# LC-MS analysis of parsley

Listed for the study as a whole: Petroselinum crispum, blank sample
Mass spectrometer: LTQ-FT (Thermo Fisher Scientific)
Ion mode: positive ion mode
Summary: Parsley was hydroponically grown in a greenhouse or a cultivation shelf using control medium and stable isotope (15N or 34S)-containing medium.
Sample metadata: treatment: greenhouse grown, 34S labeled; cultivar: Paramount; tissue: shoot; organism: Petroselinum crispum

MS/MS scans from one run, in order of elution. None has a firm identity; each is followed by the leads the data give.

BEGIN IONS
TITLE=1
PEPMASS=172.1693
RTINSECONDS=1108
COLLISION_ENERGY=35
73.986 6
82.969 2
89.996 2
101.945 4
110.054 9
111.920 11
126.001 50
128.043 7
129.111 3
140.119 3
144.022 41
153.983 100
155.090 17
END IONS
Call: Ion formula probably C10H22NO+. Some main peaks are unassigned, so the spectrum may be mixed.

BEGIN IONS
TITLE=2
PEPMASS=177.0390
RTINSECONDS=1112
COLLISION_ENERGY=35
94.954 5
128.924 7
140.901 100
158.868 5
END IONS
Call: Ion formula C6H9O6+; adduct and structure open. This scan alone may not settle the call. Some main peaks are unassigned, so the spectrum may be mixed.

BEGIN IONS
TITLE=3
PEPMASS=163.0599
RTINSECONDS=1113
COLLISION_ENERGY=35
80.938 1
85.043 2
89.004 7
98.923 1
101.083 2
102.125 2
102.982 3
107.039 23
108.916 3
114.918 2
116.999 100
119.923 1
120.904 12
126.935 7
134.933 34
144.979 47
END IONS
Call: Ion formula probably C6H11O5+. Another ion of the same compound would help confirm this. Some main peaks are unassigned, so the spectrum may be mixed. The spectrum may be mixed.

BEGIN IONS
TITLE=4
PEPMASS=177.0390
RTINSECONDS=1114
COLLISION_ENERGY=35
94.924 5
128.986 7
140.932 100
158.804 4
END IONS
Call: Ion formula C6H9O6+; adduct and structure open. This scan alone may not settle the call. Some main peaks are unassigned, so the spectrum may be mixed.

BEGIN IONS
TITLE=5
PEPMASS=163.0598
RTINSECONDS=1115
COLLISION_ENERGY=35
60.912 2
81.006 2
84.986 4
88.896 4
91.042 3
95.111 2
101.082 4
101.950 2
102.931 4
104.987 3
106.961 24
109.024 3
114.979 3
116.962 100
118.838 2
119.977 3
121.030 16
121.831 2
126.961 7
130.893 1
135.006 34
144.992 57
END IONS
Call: Ion formula probably C6H11O5+. Another ion of the same compound would help confirm this. Some main peaks are unassigned, so the spectrum may be mixed. The spectrum may be mixed.

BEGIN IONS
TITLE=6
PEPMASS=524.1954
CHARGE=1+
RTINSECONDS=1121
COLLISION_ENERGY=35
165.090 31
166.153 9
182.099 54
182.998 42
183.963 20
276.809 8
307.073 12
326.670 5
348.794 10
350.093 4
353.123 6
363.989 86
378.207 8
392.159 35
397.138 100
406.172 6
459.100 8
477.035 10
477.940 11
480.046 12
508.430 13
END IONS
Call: Formula candidates: C17H40N3O9P2S+ (score 0.30, explains 58%).

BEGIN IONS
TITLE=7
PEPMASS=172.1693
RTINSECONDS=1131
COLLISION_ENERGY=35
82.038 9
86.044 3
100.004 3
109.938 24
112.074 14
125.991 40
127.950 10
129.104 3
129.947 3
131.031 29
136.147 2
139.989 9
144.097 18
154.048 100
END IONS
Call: Ion formula probably C10H22NO+. Some main peaks are unassigned, so the spectrum may be mixed.

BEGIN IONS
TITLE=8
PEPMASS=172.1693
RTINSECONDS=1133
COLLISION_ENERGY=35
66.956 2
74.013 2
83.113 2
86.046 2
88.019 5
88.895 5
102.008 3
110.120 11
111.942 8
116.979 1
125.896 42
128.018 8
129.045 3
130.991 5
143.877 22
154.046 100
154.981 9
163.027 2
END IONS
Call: Ion formula probably C10H22NO+. Some main peaks are unassigned, so the spectrum may be mixed.

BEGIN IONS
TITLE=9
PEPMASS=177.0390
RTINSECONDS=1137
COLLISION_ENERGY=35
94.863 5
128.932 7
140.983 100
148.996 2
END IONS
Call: Ion formula C6H9O6+; adduct and structure open. This scan alone may not settle the call. Some main peaks are unassigned, so the spectrum may be mixed. The spectrum may be mixed.

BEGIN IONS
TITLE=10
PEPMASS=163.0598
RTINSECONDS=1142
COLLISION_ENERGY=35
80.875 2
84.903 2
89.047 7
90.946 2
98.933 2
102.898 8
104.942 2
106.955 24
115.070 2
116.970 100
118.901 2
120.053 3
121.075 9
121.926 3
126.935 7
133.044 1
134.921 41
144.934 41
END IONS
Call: Ion formula probably C6H11O5+. This scan alone may not settle the call. Some main peaks are unassigned, so the spectrum may be mixed. The spectrum may be mixed.

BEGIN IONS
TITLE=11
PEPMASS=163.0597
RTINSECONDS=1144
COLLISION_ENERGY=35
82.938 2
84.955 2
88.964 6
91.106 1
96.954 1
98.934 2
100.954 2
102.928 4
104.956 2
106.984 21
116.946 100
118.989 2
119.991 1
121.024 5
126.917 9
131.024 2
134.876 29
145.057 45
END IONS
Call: Ion formula probably C6H11O5+. This scan alone may not settle the call. Some main peaks are unassigned, so the spectrum may be mixed.

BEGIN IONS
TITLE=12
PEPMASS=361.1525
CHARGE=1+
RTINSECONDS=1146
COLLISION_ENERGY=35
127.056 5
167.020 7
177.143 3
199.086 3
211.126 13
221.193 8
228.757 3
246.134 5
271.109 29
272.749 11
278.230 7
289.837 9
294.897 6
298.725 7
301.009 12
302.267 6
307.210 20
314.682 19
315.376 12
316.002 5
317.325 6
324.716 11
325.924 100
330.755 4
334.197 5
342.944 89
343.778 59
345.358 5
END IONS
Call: Ion formula probably C12H26NO11+. What was isolated is the M+1 isotope of that ion.

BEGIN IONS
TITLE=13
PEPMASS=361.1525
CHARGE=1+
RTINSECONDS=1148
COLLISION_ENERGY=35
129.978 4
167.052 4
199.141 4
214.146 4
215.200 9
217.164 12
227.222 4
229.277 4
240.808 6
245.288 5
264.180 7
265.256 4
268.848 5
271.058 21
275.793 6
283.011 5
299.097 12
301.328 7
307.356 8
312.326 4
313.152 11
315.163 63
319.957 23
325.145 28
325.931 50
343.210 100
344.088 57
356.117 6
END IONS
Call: Ion formula probably C12H26NO11+. What was isolated is the M+1 isotope of that ion.

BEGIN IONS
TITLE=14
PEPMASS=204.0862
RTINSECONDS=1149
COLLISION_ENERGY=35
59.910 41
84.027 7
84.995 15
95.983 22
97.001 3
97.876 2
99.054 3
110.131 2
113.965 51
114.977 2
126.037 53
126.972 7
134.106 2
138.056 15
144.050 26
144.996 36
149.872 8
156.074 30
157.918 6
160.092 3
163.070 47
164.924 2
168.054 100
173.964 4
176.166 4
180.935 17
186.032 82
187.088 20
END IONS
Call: Ion formula C8H14NO5+; adduct and structure open. This scan alone may not settle the call. Some main peaks are unassigned, so the spectrum may be mixed.

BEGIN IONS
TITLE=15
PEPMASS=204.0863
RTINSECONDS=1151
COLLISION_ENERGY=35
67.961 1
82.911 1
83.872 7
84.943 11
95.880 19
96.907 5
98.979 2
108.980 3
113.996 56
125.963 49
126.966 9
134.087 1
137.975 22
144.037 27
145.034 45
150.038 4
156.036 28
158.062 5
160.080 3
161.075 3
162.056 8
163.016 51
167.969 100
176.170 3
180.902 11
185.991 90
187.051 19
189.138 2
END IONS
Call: Ion formula C8H14NO5+; adduct and structure open. This scan alone may not settle the call. Some main peaks are unassigned, so the spectrum may be mixed.

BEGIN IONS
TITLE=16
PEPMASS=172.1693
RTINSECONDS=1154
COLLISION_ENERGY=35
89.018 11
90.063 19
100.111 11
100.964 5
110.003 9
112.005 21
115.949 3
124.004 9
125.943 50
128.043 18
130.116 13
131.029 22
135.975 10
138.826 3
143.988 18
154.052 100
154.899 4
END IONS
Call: Ion formula probably C10H22NO+. This scan alone may not settle the call. Some main peaks are unassigned, so the spectrum may be mixed.

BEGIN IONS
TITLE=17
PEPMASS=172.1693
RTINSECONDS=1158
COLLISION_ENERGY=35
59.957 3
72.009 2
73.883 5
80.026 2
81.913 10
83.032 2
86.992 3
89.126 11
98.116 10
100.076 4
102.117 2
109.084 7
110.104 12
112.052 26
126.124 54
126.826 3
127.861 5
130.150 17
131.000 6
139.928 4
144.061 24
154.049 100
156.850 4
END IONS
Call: Ion formula probably C10H22NO+. Some main peaks are unassigned, so the spectrum may be mixed.

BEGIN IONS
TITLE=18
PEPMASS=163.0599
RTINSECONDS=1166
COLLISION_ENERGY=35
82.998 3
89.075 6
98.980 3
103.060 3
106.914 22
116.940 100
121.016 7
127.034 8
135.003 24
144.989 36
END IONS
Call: Ion formula probably C6H11O5+. This scan alone may not settle the call. Some main peaks are unassigned, so the spectrum may be mixed. The spectrum may be mixed.

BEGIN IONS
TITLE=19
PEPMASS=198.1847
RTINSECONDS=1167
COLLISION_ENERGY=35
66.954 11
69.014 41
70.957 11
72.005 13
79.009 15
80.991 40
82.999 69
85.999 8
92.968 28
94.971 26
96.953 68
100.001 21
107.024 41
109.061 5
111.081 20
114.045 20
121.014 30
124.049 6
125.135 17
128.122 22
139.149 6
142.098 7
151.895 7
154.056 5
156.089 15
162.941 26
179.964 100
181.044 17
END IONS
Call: Unassigned. The spectrum may be mixed.
